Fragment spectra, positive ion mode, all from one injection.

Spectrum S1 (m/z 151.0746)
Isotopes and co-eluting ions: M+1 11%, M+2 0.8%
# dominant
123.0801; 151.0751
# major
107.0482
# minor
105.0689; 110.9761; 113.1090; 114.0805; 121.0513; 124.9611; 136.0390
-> Ion C9H11O2+, likely [M+H]+ of C9H10O2; structure open. Confidence 0.74. Retention 5.1 min. Energy setting: 15.
Chance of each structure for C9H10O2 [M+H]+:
- 2-Ethyl-4-(2-furanyl)-2-propenal, CCC(C=O)=Cc1ccco1, p=0.30
- 3a,4,5,6-tetrahydroindene-1,3-dione, O=C1CC(=O)C2CCCC=C12, p=0.11
- CC1=CC=CC2(C=O)OC12C, p=0.09
- other, p=0.50

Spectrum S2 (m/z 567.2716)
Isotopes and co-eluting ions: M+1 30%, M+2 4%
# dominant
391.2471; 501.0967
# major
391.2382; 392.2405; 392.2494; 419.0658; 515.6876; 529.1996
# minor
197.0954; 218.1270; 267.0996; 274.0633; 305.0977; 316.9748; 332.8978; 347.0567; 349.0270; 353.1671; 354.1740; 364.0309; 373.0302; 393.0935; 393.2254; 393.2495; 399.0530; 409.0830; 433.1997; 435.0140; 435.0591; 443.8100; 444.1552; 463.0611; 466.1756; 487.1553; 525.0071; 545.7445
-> Ion formula probably C27H44NaO11+. A better scan would help confirm this. Much of the strong signal is not assigned to this ion. Retention 5.2 min. Energy setting: 15.

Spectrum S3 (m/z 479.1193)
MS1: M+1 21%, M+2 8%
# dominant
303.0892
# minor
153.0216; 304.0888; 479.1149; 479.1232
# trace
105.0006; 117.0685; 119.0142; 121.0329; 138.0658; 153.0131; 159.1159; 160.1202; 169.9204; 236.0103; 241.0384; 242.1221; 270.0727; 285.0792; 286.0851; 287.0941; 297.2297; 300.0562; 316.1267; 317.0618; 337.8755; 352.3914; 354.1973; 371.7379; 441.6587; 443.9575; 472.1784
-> Composition C22H23O12+; not identified further. A better scan would help confirm this. Confidence 0.96. Retention 5.2 min. Energy setting: 15.

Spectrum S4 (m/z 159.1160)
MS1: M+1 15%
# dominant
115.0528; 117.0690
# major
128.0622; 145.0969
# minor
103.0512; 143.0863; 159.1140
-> Composition C12H15+; not identified further. A better scan would help confirm this. Retention 5.2 min. Energy setting: 15.

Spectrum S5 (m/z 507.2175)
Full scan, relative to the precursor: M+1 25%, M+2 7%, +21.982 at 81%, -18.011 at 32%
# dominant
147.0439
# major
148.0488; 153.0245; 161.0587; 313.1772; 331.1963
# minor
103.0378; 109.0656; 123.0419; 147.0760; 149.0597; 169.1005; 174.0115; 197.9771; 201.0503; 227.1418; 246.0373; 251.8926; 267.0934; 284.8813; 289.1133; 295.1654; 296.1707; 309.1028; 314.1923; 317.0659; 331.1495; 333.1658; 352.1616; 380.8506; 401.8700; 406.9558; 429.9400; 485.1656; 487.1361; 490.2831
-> By mass alone: 147.0760 C5H11N2O3+, 103.0378 C4H7O3+. Retention 5.2 min. Energy setting: 15.

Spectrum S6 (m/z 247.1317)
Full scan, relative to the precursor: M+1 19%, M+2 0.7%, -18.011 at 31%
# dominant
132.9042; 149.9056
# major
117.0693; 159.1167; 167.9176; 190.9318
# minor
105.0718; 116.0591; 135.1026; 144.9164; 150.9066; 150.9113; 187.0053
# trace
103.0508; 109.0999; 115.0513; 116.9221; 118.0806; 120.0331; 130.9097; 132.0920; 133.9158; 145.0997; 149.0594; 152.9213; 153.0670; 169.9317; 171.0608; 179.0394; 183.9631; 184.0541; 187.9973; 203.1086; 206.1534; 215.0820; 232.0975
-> Composition C15H19O3+; not identified further. A better scan would help confirm this. Much of the strong signal is not assigned to this ion. Retention 5.2 min. Energy setting: 15.

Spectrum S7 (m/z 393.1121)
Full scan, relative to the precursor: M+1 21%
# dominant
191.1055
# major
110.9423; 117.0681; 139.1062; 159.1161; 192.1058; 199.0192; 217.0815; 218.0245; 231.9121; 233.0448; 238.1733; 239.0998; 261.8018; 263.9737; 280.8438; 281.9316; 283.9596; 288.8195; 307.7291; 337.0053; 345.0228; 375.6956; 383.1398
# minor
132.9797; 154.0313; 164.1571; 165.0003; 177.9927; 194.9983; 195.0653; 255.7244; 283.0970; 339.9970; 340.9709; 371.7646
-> Tentative formulas, best first: C18H21N2O6S+ (43% of fragment height). Precursor loses C6H8O6 to 217.0815. Retention 5.3 min. Energy setting: 15.

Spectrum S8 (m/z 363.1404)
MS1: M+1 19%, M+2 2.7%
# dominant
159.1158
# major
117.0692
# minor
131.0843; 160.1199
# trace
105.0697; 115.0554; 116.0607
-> Ion formula probably C18H23N2O4S+. This ion alone may not settle the call. Confidence 0.56. Retention 5.3 min. Energy setting: 15.

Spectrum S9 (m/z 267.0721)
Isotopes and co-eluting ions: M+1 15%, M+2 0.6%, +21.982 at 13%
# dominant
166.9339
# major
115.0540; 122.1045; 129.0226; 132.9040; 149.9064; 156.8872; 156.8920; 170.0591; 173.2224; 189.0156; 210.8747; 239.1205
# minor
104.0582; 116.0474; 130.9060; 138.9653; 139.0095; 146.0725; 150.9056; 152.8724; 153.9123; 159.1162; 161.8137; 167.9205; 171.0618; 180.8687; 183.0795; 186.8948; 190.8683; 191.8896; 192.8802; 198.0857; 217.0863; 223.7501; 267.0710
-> Ion formula probably C13H12N2NaO3+. A better scan would help confirm this. Much of the strong signal is not assigned to this ion. Retention 5.3 min. Energy setting: 15.

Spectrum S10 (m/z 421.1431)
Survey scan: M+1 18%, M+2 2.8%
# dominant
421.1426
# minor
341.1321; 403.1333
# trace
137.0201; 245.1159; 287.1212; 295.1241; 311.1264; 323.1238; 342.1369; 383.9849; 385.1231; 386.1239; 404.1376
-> Tentative formulas, best first: C20H25N2O6S+ (90% of fragment height). Precursor loses H2O to 403.1333, 2 H2O to 385.1231. Retention 5.4 min. Energy setting: 15.

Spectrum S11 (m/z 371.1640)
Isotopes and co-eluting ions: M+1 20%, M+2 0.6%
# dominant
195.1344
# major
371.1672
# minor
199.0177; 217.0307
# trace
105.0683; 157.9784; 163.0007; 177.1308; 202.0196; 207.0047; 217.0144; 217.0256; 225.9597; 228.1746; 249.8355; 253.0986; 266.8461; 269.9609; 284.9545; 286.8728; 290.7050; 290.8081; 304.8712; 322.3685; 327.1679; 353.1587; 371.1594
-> Ion formula probably C16H28NaO8+. A better scan would help confirm this. Confidence 0.75. Retention 5.4 min. Energy setting: 15.

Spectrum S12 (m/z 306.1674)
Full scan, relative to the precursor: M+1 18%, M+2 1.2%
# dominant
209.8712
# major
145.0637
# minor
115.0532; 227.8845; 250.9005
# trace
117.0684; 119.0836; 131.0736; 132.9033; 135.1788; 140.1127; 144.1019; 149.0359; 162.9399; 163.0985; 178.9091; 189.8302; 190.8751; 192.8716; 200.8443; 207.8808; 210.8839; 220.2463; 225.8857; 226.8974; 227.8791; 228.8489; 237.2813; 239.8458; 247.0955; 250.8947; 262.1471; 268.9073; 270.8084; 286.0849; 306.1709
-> Ion formula probably C17H24NO4+. A better scan would help confirm this. Much of the strong signal is not assigned to this ion. Retention 5.4 min. Energy setting: 15.

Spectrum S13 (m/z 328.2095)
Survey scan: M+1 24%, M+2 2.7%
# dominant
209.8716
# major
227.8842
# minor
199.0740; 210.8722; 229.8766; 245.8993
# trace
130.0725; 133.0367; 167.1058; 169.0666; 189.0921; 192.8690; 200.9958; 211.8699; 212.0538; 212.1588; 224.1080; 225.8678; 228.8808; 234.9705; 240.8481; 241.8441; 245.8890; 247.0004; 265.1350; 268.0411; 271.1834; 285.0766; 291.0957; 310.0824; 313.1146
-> Ion formula probably C17H30NO5+. This ion alone may not settle the call. Much of the strong signal is not assigned to this ion. Retention 5.5 min. Energy setting: 15.

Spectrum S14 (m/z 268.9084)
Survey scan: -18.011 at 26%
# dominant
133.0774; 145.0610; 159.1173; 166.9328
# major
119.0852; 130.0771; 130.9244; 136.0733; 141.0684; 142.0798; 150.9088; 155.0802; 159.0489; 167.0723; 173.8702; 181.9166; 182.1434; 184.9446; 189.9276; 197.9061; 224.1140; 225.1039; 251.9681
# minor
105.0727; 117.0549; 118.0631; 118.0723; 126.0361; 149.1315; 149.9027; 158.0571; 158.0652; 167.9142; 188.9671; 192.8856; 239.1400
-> No confident match or formula. Retention 5.5 min. Energy setting: 15.

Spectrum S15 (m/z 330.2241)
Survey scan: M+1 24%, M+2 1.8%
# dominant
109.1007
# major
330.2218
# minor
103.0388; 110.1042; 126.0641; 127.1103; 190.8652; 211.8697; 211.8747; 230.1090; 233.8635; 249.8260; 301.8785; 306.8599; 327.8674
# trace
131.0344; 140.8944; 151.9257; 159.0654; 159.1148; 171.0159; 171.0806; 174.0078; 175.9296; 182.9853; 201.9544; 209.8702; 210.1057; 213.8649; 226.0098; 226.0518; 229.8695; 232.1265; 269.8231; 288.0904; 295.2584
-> Ion formula probably C17H32NO5+. A better scan would help confirm this. Retention 5.5 min. Energy setting: 15.

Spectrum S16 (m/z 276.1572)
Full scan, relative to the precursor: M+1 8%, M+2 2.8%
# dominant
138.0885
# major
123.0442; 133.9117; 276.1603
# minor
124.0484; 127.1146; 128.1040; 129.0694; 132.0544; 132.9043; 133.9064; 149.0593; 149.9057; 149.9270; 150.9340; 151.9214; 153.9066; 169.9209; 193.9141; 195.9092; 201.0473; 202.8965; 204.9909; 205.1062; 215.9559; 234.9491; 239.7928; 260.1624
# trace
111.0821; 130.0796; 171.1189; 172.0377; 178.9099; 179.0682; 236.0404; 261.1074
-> Composition C16H22NO3+; not identified further. A better scan would help confirm this. Much of the strong signal is not assigned to this ion. Retention 5.5 min. Energy setting: 15.

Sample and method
Instrument: Waters SYNAPT G2-S
